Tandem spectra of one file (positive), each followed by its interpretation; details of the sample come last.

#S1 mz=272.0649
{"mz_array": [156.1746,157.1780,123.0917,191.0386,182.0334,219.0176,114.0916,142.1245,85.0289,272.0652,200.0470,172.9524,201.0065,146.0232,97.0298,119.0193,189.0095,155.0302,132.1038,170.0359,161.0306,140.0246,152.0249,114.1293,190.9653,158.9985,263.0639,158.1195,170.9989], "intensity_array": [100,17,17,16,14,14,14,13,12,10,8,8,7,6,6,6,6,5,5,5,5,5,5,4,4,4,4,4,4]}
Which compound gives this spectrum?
Ion formula probably C11H11N3NaO4+. Another ion of the same compound would help confirm this. Some main peaks are unassigned, so the spectrum may be mixed. RT = 0.4 min

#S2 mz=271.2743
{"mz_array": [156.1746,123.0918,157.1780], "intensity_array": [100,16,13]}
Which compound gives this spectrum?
C16H35N2O+; most likely C16H34N2O as [M+H]+. No structure assigned. RT = 0.5 min.
Annotated peaks: 156.1746 C10H22N+

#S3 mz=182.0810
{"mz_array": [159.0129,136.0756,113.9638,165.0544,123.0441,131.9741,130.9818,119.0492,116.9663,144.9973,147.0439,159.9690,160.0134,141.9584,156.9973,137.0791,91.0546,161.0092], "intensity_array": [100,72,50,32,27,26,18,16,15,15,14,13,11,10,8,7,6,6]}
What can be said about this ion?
Composition C9H12NO3+; not identified further. This scan alone may not settle the call. Some main peaks are unassigned, so the spectrum may be mixed. RT = 0.5 min

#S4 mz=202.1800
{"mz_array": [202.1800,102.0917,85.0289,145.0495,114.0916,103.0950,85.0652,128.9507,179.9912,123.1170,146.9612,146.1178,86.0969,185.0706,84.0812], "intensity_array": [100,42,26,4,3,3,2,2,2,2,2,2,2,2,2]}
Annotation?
Tentatively 4-Hydroxy-1-(2-hydroxyethyl)-2,2,6,6-tetramethylpiperidine, CC1(C)CC(O)CC(C)(C)N1CCO (C11H23NO2, [M+H]+). RT = 0.4 min.
Ranked candidates for C11H23NO2 [M+H]+: 4-Hydroxy-1-(2-hydroxyethyl)-2,2,6,6-tetramethylpiperidine, CC1(C)CC(O)CC(C)(C)N1CCO, p=67% | none of these, p=33%
Annotated peaks: 84.0812 C5H10N+ | 85.0289 C4H5O2+ | 85.0652 C5H9O+ | 86.0969 C5H12N+ | 102.0917 C5H12NO+ | 114.0916 C6H12NO+ (loss of C5H12O) | 123.1170 C9H15+ (loss of C2H9NO2) | 146.1178 C7H16NO2+ (loss of C4H8) | 202.1800 C11H24NO2+ (precursor)

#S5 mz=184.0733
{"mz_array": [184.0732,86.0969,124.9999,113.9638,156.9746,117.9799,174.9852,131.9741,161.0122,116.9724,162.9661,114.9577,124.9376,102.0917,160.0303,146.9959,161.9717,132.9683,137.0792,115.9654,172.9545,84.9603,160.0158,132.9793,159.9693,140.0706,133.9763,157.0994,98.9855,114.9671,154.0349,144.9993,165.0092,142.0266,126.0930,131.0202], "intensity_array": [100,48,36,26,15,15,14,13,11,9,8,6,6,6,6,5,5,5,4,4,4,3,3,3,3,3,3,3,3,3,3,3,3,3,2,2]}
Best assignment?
Composition C5H15NO4P+; not identified further. RT = 0.4 min

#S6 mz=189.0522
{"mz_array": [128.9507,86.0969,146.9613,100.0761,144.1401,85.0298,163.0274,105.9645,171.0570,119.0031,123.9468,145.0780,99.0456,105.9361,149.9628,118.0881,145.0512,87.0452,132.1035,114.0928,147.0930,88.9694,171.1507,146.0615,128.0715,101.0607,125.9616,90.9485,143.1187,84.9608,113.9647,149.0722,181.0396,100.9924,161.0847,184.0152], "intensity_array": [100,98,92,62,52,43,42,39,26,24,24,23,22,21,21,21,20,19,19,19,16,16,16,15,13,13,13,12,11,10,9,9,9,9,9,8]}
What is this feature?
Small ions: 87.0452 C4H7O2+, 85.0298 C4H5O2+. No formula scored well. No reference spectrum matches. RT = 0.5 min

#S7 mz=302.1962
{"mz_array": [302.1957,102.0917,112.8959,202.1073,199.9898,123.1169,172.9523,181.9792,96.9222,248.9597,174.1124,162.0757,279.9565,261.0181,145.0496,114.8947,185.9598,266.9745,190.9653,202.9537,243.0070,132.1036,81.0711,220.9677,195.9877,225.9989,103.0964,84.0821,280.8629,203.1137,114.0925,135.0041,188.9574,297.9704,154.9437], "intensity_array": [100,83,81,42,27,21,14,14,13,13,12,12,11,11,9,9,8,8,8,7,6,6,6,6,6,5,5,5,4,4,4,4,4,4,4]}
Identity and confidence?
Ion formula probably C15H28NO5+. RT = 0.4 min

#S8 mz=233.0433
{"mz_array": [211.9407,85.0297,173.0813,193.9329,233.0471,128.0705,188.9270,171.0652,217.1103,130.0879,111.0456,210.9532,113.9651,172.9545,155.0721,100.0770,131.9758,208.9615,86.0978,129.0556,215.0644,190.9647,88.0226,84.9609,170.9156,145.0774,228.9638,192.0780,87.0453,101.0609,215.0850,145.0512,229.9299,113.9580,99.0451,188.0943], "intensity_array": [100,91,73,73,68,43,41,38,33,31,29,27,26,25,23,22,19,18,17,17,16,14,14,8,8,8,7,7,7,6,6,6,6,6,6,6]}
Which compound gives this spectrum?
Small ions: 87.0453 C4H7O2+, 85.0297 C4H5O2+. No formula scored well. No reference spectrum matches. RT = 0.6 min

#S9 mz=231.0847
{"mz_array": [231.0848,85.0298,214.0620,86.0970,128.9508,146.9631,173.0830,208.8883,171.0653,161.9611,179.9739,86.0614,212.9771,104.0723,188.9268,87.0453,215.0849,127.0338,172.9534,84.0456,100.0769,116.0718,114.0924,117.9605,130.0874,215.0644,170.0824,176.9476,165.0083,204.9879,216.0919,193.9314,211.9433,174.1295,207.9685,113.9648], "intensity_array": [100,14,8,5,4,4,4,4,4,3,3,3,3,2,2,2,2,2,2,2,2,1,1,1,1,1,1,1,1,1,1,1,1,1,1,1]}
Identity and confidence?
Ion formula probably C9H12N4NaO2+. Another ion of the same compound would help confirm this. RT = 0.4 min

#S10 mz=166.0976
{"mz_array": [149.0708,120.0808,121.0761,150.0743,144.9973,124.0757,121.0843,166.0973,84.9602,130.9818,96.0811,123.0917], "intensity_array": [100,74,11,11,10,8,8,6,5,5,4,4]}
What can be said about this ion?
C8H12N3O+; most likely C8H11N3O as [M+H]+. No structure assigned. RT = 0.5 min.
Ranked candidates for C8H11N3O [M+H]+: (3-amino-4-methylphenyl)urea, Cc1ccc(NC(N)=O)cc1N, p=25% | (5-amino-2-methylphenyl)urea, Cc1ccc(N)cc1NC(N)=O, p=11% | (3-amino-2-methylphenyl)urea, Cc1c(N)cccc1NC(N)=O, p=3% | none of these, p=61%
Annotated peaks: 96.0811 C6H10N+ (loss of C2H2N2O) | 121.0761 C7H9N2+ (loss of CH3NO) | 123.0917 C7H11N2+ (loss of HNCO) | 124.0757 C7H10NO+ (loss of CH2N2) | 149.0708 C8H9N2O+ (loss of NH3) | 166.0973 C8H12N3O+ (precursor)

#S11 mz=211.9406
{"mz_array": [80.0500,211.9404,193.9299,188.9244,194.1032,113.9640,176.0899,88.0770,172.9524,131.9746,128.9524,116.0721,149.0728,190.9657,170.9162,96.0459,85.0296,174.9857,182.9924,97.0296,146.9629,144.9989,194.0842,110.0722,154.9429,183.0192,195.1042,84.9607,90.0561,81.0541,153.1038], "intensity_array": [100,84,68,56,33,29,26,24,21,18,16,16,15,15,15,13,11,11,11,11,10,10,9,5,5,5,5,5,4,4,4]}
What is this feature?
Likely iron adduct ion: FeC3H7NO4Cl+. This scan alone may not settle the call. RT = 0.5 min

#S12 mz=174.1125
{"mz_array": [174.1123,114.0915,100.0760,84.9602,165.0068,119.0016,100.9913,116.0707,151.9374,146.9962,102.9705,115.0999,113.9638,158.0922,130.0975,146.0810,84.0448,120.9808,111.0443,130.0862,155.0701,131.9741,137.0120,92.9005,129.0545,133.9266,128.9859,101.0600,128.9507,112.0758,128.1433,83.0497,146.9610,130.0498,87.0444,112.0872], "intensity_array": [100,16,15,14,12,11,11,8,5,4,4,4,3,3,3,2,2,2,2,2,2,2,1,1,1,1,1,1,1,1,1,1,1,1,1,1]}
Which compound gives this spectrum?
C8H16NO3+; most likely C8H15NO3 as [M+H]+. No structure assigned. RT = 0.4 min

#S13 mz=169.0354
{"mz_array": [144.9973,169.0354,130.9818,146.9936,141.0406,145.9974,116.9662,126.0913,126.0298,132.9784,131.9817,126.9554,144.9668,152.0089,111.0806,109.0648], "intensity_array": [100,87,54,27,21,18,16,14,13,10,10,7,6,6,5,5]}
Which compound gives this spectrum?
Composition C5H5N4O3+; not identified further. Some main peaks are unassigned, so the spectrum may be mixed. RT = 0.5 min

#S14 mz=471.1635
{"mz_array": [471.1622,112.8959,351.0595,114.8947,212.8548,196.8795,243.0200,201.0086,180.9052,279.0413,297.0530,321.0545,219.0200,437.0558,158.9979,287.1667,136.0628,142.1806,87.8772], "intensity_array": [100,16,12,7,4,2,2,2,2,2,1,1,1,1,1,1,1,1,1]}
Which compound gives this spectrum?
Ion formula probably C20H32KO10+. Another ion of the same compound would help confirm this. RT = 0.4 min

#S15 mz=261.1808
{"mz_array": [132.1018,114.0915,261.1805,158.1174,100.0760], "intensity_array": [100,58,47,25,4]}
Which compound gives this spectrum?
Ion formula probably C12H25N2O4+. RT = 0.4 min.
Annotated peaks: 100.0760 C5H10NO+ | 114.0915 C6H12NO+ | 132.1018 C6H14NO2+ | 158.1174 C8H16NO2+ | 261.1805 C12H25N2O4+ (precursor)

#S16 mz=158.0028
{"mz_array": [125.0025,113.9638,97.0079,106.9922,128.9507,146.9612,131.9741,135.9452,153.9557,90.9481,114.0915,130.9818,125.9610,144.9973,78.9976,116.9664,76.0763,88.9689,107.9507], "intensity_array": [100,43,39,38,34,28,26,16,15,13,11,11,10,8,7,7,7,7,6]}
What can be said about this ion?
Reads as inorganic or metal-containing ion. RT = 0.5 min

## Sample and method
Organism or sample type: Homo sapiens
MS platform: Q Exactive
Study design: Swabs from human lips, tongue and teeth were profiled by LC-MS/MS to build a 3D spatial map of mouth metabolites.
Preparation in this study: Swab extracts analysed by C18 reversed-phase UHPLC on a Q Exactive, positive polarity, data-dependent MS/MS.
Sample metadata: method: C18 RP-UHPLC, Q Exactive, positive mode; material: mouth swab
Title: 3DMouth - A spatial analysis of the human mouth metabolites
Keywords: Human, Swab, Mouth, Teeth
Repository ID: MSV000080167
